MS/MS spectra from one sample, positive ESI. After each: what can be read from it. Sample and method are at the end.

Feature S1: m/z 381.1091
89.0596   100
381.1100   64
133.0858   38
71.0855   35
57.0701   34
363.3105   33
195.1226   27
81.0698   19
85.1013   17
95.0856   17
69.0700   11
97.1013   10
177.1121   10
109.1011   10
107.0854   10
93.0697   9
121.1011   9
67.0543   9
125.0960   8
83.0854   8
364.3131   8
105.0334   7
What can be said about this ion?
Small ions: 133.0858 C6H13O3+, 125.0960 C8H13O+, 121.1011 C9H13+, 109.1011 C8H13+, 107.0854 C8H11+, 97.1013 C7H13+, 95.0856 C7H11+, 93.0697 C7H9+, 89.0596 C4H9O2+, 85.1013 C6H13+, 83.0854 C6H11+, 81.0698 C6H9+, 71.0855 C5H11+, 69.0700 C5H9+, 67.0543 C5H7+, 57.0701 C4H9+. Possible markers: 133.0858 (polyethylene glycol unit), 89.0596 (polyethylene glycol unit). Candidate ion formulas, none certain: C19H22ClO6+, score 0.11. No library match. Retention time: 6.7 min.

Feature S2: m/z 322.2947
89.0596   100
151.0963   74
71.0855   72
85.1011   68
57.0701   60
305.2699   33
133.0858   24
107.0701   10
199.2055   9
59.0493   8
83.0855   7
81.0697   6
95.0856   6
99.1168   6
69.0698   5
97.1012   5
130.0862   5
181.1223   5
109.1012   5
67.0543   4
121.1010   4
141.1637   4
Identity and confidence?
[M+NH4]+ of C17H36O4; probably 2-[2-(2-undecoxyethoxy)ethoxy]ethanol, CCCCCCCCCCCOCCOCCOCCO or a near isomer. Confidence 0.71. Retention time: 6.9 min.
Possible structures for C17H36O4 [M+NH4]+ (probability): 2-[2-(2-undecoxyethoxy)ethoxy]ethanol, CCCCCCCCCCCOCCOCCOCCO, p=0.71 | none of these, p=0.29
Peak formulas, by exact mass: 57.0701 C4H9+ | 59.0493 C3H7O+ | 67.0543 C5H7+ | 69.0698 C5H9+ | 71.0855 C5H11+ | 81.0697 C6H9+ | 83.0855 C6H11+ | 85.1011 C6H13+ | 95.0856 C7H11+ | 97.1012 C7H13+ | 99.1168 C7H15+ | 107.0701 C4H11O3+ | 109.1012 C8H13+ | 121.1010 C9H13+ | 151.0963 C6H15O4+

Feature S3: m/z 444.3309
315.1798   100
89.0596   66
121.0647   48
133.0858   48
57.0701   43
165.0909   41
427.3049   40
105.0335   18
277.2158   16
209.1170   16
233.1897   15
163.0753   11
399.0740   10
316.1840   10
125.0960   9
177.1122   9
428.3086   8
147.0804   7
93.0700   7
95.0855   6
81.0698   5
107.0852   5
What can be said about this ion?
[M+NH4]+ of C24H42O6, probably CC(C)(C)CC(C)(C)c1ccc(OCCOCCOCCOCCOCCO)cc1. Class: Benzene and substituted derivatives. Confidence 0.75. Retention time: 6.7 min.
Possible structures for C24H42O6 [M+NH4]+ (probability): CC(C)(C)CC(C)(C)c1ccc(OCCOCCOCCOCCOCCO)cc1, p=0.75 | none of these, p=0.25
Peak formulas, by exact mass: 57.0701 C4H9+ from *C(C)(C)C | 81.0698 C6H9+ | 93.0700 C7H9+ | 95.0855 C7H11+ | 105.0335 C7H5O+ | 107.0852 C8H11+ | 121.0647 C8H9O+ | 125.0960 C8H13O+ | 147.0804 C10H11O+ | 163.0753 C10H11O2+ | 165.0909 C10H13O2+ | 209.1170 C12H17O3+ | 233.1897 C16H25O+ from *CCOc1ccc(C(C)(C)CC(C)(C)C)cc1 | 315.1798 C16H27O6+ from *c1ccc(OCCOCCOCCOCCOCCO)cc1 | 427.3049 C24H43O6+

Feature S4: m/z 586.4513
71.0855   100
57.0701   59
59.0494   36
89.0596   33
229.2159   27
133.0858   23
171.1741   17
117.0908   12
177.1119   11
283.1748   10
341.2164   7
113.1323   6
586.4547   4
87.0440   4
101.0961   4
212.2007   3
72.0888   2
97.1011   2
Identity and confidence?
Tentatively CCCCCCCCCCCOCCOCCOCCOCCOCCOCCOCCOCCOCCO or a related isomer (C29H60O10, [M+NH4]+). Class: Organooxygen compounds. Confidence 0.51. Retention time: 6.8 min.
Peak formulas, by exact mass: 57.0701 C4H9+ | 59.0494 C3H7O+ | 71.0855 C5H11+ | 89.0596 C4H9O2+ | 113.1323 C8H17+ | 117.0908 C6H13O2+ | 133.0858 C6H13O3+ | 171.1741 C11H23O+ | 177.1119 C8H17O4+ | 229.2159 C14H29O2+ | 283.1748 C12H27O7+ | 341.2164 C15H33O8+ | 586.4547 C29H64NO10+ (precursor)

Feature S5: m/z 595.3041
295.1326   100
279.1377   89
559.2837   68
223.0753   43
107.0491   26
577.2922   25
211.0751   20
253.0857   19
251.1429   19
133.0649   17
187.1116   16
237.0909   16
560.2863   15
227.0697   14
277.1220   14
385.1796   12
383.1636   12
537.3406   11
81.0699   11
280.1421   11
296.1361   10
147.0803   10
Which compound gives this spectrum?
Precursor loses H2O to 577.2922, 2 H2O to 559.2837. Candidate ion formulas, none certain: C30H47N2O8S+, score 0.67. If C30H47N2O8S+: main product ions: 577.2922 C30H45N2O7S+, 559.2837 C30H43N2O6S+, 385.1796 C18H29N2O5S+, 383.1636 C18H27N2O5S+, 187.1116 C13H15O+, 147.0803 C10H11O+, 133.0649 C9H9O+, 107.0491 C7H7O+, 81.0699 C6H9+. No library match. Retention time: 6.7 min.

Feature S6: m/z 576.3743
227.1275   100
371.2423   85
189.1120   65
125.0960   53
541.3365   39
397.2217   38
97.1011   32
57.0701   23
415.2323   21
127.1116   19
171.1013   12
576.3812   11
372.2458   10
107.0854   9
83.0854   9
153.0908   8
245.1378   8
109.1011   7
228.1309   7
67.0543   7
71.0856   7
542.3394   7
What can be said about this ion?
Tentative composition C29H54NO10+. Retention time: 7.0 min.
Peak formulas, by exact mass: 57.0701 C4H9+ | 67.0543 C5H7+ | 71.0856 C5H11+ | 83.0854 C6H11+ | 97.1011 C7H13+ | 107.0854 C8H11+ | 109.1011 C8H13+ | 125.0960 C8H13O+ | 127.1116 C8H15O+ | 153.0908 C9H13O2+ | 171.1013 C9H15O3+ | 189.1120 C9H17O4+ | 227.1275 C12H19O4+ | 245.1378 C12H21O5+ | 371.2423 C20H35O6+ | 415.2323 C21H35O8+ | 541.3365 C29H49O9+

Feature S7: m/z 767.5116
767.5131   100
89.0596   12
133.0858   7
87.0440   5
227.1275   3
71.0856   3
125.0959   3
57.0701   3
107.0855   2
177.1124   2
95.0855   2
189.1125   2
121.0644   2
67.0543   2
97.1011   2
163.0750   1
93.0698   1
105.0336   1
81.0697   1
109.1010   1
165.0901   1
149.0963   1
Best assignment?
Likely formula C37H76O14 ([M+Na]+, ion C37H76NaO14+). Another ion of the same compound would help confirm this. Confidence 0.79. Retention time: 6.8 min.
Peak formulas, by exact mass: 57.0701 C4H9+ | 67.0543 C5H7+ | 71.0856 C5H11+ | 81.0697 C6H9+ | 87.0440 C4H7O2+ | 89.0596 C4H9O2+ | 93.0698 C7H9+ | 95.0855 C7H11+ | 97.1011 C7H13+ | 105.0336 C7H5O+ | 107.0855 C8H11+ | 109.1010 C8H13+ | 121.0644 C8H9O+ | 125.0959 C8H13O+ | 133.0858 C6H13O3+ | 149.0963 C10H13O+ | 163.0750 C10H11O2+ | 165.0901 C10H13O2+ | 177.1124 C8H17O4+ | 189.1125 C9H17O4+ | 227.1275 C12H19O4+ | 767.5131 C37H76NaO14+ (precursor)

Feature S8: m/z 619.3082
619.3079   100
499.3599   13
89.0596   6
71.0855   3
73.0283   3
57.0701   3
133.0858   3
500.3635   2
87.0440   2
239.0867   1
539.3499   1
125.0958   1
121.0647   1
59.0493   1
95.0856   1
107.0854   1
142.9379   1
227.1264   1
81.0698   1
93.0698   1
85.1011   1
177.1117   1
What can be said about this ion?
Tentative composition C28H52KO12+. Another ion of the same compound would help confirm this. Confidence 0.65. Retention time: 6.9 min.
Peak formulas, by exact mass: 57.0701 C4H9+ | 59.0493 C3H7O+ | 71.0855 C5H11+ | 73.0283 C3H5O2+ | 81.0698 C6H9+ | 85.1011 C6H13+ | 87.0440 C4H7O2+ | 89.0596 C4H9O2+ | 93.0698 C7H9+ | 95.0856 C7H11+ | 107.0854 C8H11+ | 121.0647 C8H9O+ | 125.0958 C8H13O+ | 133.0858 C6H13O3+ | 142.9379 C2KO5+ | 177.1117 C8H17O4+ | 619.3079 C28H52KO12+ (precursor)

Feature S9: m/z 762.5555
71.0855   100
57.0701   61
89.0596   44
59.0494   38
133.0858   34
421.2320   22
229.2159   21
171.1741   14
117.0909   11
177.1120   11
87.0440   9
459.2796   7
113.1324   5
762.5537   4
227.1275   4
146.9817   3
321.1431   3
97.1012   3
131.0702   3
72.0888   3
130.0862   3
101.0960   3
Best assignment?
Likely formula C37H76O14 ([M+NH4]+, ion C37H80NO14+). Class: Organooxygen compounds. Confidence 0.90. Retention time: 6.7 min.
Possible structures for C37H76O14 [M+NH4]+ (probability): CCCCCCCCOCC(C)OCC(C)OCC(C)OCCOCCOCCOCCOCCOCCOCCOCCOCCOCCO (in silico), p=0.19 | CCCCCCCCCCCOCCOCCOCCOCCOCCOCCOCCOCCOCCOCCOCCOCCOCCO, p=0.08 | none of these, p=0.73
Peak formulas, by exact mass: 57.0701 C4H9+ | 59.0494 C3H7O+ | 71.0855 C5H11+ | 87.0440 C4H7O2+ | 89.0596 C4H9O2+ | 113.1324 C8H17+ | 117.0909 C6H13O2+ | 133.0858 C6H13O3+ | 171.1741 C11H23O+ | 177.1120 C8H17O4+ | 229.2159 C14H29O2+ | 459.2796 C20H43O11+ | 762.5537 C37H80NO14+ (precursor)

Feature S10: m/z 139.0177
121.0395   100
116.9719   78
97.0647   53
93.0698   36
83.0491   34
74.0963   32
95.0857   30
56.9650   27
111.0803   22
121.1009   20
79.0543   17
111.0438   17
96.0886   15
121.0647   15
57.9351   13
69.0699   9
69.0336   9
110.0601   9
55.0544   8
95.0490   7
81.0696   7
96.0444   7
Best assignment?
Small ions: 55.0544 C4H7+. No formula scored well. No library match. Retention time: 6.9 min.

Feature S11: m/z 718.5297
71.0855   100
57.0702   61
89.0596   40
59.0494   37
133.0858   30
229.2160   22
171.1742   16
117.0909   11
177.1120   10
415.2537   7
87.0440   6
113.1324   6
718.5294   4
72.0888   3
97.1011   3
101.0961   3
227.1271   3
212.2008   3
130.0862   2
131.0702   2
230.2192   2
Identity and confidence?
Tentative composition C35H76NO13+. Confidence 0.56. Retention time: 6.7 min.
Possible structures for C35H72O13 [M+NH4]+ (probability): CCCCCCCCOCC(C)OCC(C)OCC(C)OCCOCCOCCOCCOCCOCCOCCOCCOCCO (in silico), p=0.21 | none of these, p=0.79
Peak formulas, by exact mass: 57.0702 C4H9+ | 59.0494 C3H7O+ | 71.0855 C5H11+ | 87.0440 C4H7O2+ | 89.0596 C4H9O2+ | 113.1324 C8H17+ | 117.0909 C6H13O2+ | 133.0858 C6H13O3+ | 171.1742 C11H23O+ | 177.1120 C8H17O4+ | 229.2160 C14H29O2+ | 415.2537 C18H39O10+ | 718.5294 C35H76NO13+ (precursor)

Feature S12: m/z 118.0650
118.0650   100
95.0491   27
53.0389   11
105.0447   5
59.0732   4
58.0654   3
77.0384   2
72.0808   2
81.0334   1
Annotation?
Tentative composition C8H8N+. Retention time: 6.7 min.

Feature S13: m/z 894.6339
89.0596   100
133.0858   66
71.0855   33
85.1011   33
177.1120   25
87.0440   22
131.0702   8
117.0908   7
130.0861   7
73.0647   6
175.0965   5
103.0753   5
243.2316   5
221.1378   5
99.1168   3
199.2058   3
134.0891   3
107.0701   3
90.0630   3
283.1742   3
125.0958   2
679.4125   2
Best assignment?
Tentatively CCCCCCCCCCCOCCOCCOCCOCCOCCOCCOCCOCCOCCOCCOCCOCCOCCOCCOCCOCCO or a related isomer (C43H88O17, [M+NH4]+). Class: Organooxygen compounds. Confidence 0.69. Retention time: 6.8 min.
Possible structures for C43H88O17 [M+NH4]+ (probability): CCCCCCCCCCCOCCOCCOCCOCCOCCOCCOCCOCCOCCOCCOCCOCCOCCOCCOCCOCCO, p=0.69 | none of these, p=0.31
Peak formulas, by exact mass: 71.0855 C5H11+ | 73.0647 C4H9O+ | 85.1011 C6H13+ | 87.0440 C4H7O2+ | 89.0596 C4H9O2+ | 103.0753 C5H11O2+ | 117.0908 C6H13O2+ | 131.0702 C6H11O3+ | 133.0858 C6H13O3+ | 175.0965 C8H15O4+ | 177.1120 C8H17O4+ | 221.1378 C10H21O5+ | 243.2316 C15H31O2+

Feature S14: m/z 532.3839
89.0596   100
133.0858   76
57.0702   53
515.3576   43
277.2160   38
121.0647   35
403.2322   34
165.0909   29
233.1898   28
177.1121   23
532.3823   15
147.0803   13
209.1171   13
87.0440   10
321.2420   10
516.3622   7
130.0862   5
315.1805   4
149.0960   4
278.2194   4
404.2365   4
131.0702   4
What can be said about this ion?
[M+NH4]+ of C28H50O8, probably CC(C)(C)CC(C)(C)c1ccc(OCCOCCOCCOCCOCCOCCOCCO)cc1. Class: Benzene and substituted derivatives. Confidence 0.74. Retention time: 6.7 min.
Possible structures for C28H50O8 [M+NH4]+ (probability): CC(C)(C)CC(C)(C)c1ccc(OCCOCCOCCOCCOCCOCCOCCO)cc1, p=0.74 | none of these, p=0.26
Peak formulas, by exact mass: 57.0702 C4H9+ from *C(C)(C)C | 87.0440 C4H7O2+ | 121.0647 C8H9O+ | 147.0803 C10H11O+ | 149.0960 C10H13O+ | 165.0909 C10H13O2+ | 209.1171 C12H17O3+ | 233.1898 C16H25O+ from *CCOc1ccc(C(C)(C)CC(C)(C)C)cc1 | 277.2160 C18H29O2+ from *CCOCCOc1ccc(C(C)(C)CC(C)(C)C)cc1 | 315.1805 C16H27O6+ | 403.2322 C20H35O8+ from *c1ccc(OCCOCCOCCOCCOCCOCCOCCO)cc1 | 515.3576 C28H51O8+ | 532.3823 C28H54NO8+ (precursor)

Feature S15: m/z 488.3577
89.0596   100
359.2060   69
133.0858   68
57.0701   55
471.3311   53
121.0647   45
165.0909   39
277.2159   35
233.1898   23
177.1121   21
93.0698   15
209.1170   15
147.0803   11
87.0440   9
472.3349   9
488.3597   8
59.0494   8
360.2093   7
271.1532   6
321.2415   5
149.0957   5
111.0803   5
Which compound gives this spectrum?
[M+NH4]+ of C26H46O7, probably CC(C)(C)CC(C)(C)c1ccc(OCCOCCOCCOCCOCCOCCO)cc1. Class: Benzene and substituted derivatives. Confidence 0.78. Retention time: 6.7 min.
Possible structures for C26H46O7 [M+NH4]+ (probability): CC(C)(C)CC(C)(C)c1ccc(OCCOCCOCCOCCOCCOCCO)cc1, p=0.78 | none of these, p=0.22
Peak formulas, by exact mass: 57.0701 C4H9+ from *C(C)(C)C | 59.0494 C3H7O+ | 87.0440 C4H7O2+ | 93.0698 C7H9+ | 111.0803 C7H11O+ | 121.0647 C8H9O+ | 147.0803 C10H11O+ | 149.0957 C10H13O+ | 165.0909 C10H13O2+ | 209.1170 C12H17O3+ | 233.1898 C16H25O+ from *CCOc1ccc(C(C)(C)CC(C)(C)C)cc1 | 271.1532 C14H23O5+ | 359.2060 C18H31O7+ from *c1ccc(OCCOCCOCCOCCOCCOCCO)cc1 | 471.3311 C26H47O7+ | 488.3597 C26H50NO7+ (precursor)

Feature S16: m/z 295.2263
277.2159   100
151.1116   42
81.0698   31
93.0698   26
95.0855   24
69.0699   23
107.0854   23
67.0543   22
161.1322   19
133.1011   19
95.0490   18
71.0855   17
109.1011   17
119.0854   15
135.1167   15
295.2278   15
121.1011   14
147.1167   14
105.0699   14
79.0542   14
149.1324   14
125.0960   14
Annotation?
Likely formula C18H30O3 ([M+H]+, ion C18H31O3+). Class: Fatty Acyls. Confidence 0.99. Retention time: 6.9 min.
Peak formulas, by exact mass: 67.0543 C5H7+ | 69.0699 C5H9+ | 71.0855 C5H11+ | 79.0542 C6H7+ | 81.0698 C6H9+ | 93.0698 C7H9+ | 95.0490 C6H7O+ | 95.0855 C7H11+ | 105.0699 C8H9+ | 107.0854 C8H11+ | 109.1011 C8H13+ | 119.0854 C9H11+ | 121.1011 C9H13+ | 125.0960 C8H13O+ | 133.1011 C10H13+ | 135.1167 C10H15+ | 147.1167 C11H15+ | 149.1324 C11H17+ | 151.1116 C10H15O+ | 161.1322 C12H17+ | 277.2159 C18H29O2+ | 295.2278 C18H31O3+ (precursor)

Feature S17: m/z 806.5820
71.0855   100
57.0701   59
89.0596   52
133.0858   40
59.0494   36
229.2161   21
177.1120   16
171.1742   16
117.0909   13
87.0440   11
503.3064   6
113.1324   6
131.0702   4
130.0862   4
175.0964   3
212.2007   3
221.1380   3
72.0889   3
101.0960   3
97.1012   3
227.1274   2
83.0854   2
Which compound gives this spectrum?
Tentatively CCCCCCCCCCCOCCOCCOCCOCCOCCOCCOCCOCCOCCOCCOCCOCCOCCOCCO or a related isomer (C39H80O15, [M+NH4]+). Class: Organooxygen compounds. Confidence 0.51. Retention time: 6.7 min.
Possible structures for C39H80O15 [M+NH4]+ (probability): CCCCCCCCCCCOCCOCCOCCOCCOCCOCCOCCOCCOCCOCCOCCOCCOCCOCCO, p=0.38 | none of these, p=0.62
Peak formulas, by exact mass: 57.0701 C4H9+ | 59.0494 C3H7O+ | 71.0855 C5H11+ | 87.0440 C4H7O2+ | 89.0596 C4H9O2+ | 113.1324 C8H17+ | 117.0909 C6H13O2+ | 133.0858 C6H13O3+ | 171.1742 C11H23O+ | 177.1120 C8H17O4+ | 229.2161 C14H29O2+ | 503.3064 C22H47O12+

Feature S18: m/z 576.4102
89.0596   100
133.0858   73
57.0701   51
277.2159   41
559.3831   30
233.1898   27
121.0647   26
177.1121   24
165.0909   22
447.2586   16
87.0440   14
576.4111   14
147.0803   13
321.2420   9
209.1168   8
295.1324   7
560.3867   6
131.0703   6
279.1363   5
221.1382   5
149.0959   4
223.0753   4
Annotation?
Tentatively Anapoe-X-114, CC(C)(C)CC(C)(C)c1ccc(OCCOCCOCCOCCOCCOCCOCCOCCO)cc1 (C30H54O9, [M+NH4]+). Confidence 0.54. Retention time: 6.7 min.
Possible structures for C30H54O9 [M+NH4]+ (probability): Anapoe-X-114, CC(C)(C)CC(C)(C)c1ccc(OCCOCCOCCOCCOCCOCCOCCOCCO)cc1, p=0.54 | CCCCCCCCc1ccc(OCCOCCOCCOCCOCCOCCOCCOCCO)cc1, p=0.11 | none of these, p=0.35
Peak formulas, by exact mass: 57.0701 C4H9+ | 87.0440 C4H7O2+ | 89.0596 C4H9O2+ | 121.0647 C8H9O+ | 131.0703 C6H11O3+ | 133.0858 C6H13O3+ | 147.0803 C10H11O+ | 149.0959 C10H13O+ | 165.0909 C10H13O2+ | 177.1121 C8H17O4+ | 209.1168 C12H17O3+ | 221.1382 C10H21O5+ | 223.0753 C15H11O2+ | 233.1898 C16H25O+ | 277.2159 C18H29O2+ | 295.1324 C19H19O3+ | 447.2586 C22H39O9+ | 559.3831 C30H55O9+ | 576.4111 C30H58NO9+ (precursor)

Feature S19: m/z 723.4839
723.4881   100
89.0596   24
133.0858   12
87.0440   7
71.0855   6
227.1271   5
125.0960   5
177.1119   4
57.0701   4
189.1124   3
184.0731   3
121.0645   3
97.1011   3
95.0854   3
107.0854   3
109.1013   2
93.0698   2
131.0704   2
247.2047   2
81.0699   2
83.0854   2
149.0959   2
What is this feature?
Tentative composition C35H72NaO13+. Another ion of the same compound would help confirm this. Confidence 0.59. Retention time: 6.8 min.
Peak formulas, by exact mass: 57.0701 C4H9+ | 71.0855 C5H11+ | 81.0699 C6H9+ | 83.0854 C6H11+ | 87.0440 C4H7O2+ | 89.0596 C4H9O2+ | 93.0698 C7H9+ | 95.0854 C7H11+ | 97.1011 C7H13+ | 107.0854 C8H11+ | 109.1013 C8H13+ | 121.0645 C8H9O+ | 125.0960 C8H13O+ | 131.0704 C6H11O3+ | 133.0858 C6H13O3+ | 149.0959 C10H13O+ | 177.1119 C8H17O4+ | 184.0731 C9H12O4+• | 189.1124 C9H17O4+ | 227.1271 C12H19O4+ | 247.2047 C17H27O+ | 723.4881 C35H72NaO13+ (precursor)

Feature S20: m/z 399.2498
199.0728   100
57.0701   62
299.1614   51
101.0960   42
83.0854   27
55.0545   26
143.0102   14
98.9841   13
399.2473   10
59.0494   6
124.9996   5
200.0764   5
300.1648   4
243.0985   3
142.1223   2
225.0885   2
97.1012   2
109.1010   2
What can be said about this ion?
[M+H]+ of C18H39O7P, probably Tri(butoxyethyl)phosphate, CCCCOCCOP(=O)(OCCOCCCC)OCCOCCCC. Class: Organic phosphoric acids and derivatives. Confidence 0.80. Retention time: 6.8 min.
Possible structures for C18H39O7P [M+H]+ (probability): Tri(butoxyethyl)phosphate, CCCCOCCOP(=O)(OCCOCCCC)OCCOCCCC, p=0.80 | none of these, p=0.20
Peak formulas, by exact mass: 55.0545 C4H7+ | 57.0701 C4H9+ from *CCCC | 59.0494 C3H7O+ | 83.0854 C6H11+ | 98.9841 H4O4P+ | 101.0960 C6H13O+ from *CCOCCCC | 124.9996 C2H6O4P+ | 143.0102 C2H8O5P+ | 199.0728 C6H16O5P+ | 299.1614 C12H28O6P+ from *OP(=O)(OCCOCCCC)OCCOCCCC | 399.2473 C18H40O7P+ (precursor)

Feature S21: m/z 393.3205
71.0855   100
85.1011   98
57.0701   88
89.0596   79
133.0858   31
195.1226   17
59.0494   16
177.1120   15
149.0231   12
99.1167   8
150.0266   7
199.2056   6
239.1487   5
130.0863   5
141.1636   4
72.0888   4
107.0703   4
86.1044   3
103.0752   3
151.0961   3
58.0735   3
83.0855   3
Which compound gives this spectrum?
Tentatively 2-[2-[2-[2-(2-undecoxyethoxy)ethoxy]ethoxy]ethoxy]ethanol, CCCCCCCCCCCOCCOCCOCCOCCOCCO or a related isomer (C21H44O6, [M+H]+). Confidence 0.69. Retention time: 6.9 min.
Possible structures for C21H44O6 [M+H]+ (probability): 2-[2-[2-[2-(2-undecoxyethoxy)ethoxy]ethoxy]ethoxy]ethanol, CCCCCCCCCCCOCCOCCOCCOCCOCCO, p=0.69 | none of these, p=0.31
Peak formulas, by exact mass: 57.0701 C4H9+ | 59.0494 C3H7O+ | 71.0855 C5H11+ | 85.1011 C6H13+ | 99.1167 C7H15+ | 141.1636 C10H21+ | 195.1226 C8H19O5+ | 199.2056 C13H27O+ | 239.1487 C10H23O6+

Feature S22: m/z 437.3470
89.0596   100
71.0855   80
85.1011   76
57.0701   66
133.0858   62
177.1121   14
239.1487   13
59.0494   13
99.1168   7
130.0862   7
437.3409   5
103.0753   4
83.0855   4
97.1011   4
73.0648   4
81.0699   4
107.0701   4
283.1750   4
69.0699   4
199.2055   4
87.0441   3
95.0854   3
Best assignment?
Tentatively CCCCCCCCCCCOCCOCCOCCOCCOCCOCCO or a related isomer (C23H48O7, [M+H]+). Class: Organooxygen compounds. Confidence 0.59. Retention time: 6.9 min.
Possible structures for C23H48O7 [M+H]+ (probability): CCCCCCCCCCCOCCOCCOCCOCCOCCOCCO, p=0.59 | none of these, p=0.41
Peak formulas, by exact mass: 57.0701 C4H9+ | 59.0494 C3H7O+ | 71.0855 C5H11+ | 83.0855 C6H11+ | 85.1011 C6H13+ | 89.0596 C4H9O2+ | 97.1011 C7H13+ | 99.1168 C7H15+ | 103.0753 C5H11O2+ | 133.0858 C6H13O3+ | 177.1121 C8H17O4+ | 239.1487 C10H23O6+

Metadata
Source given for the study: built environment
Mass spectrometer: Q Exactive
Method: C18 positive ESI Q Exactive Plus
Extract: 50% ethanol
Setting: office building
Surface location: counter top
Material: plastic surface swab
Data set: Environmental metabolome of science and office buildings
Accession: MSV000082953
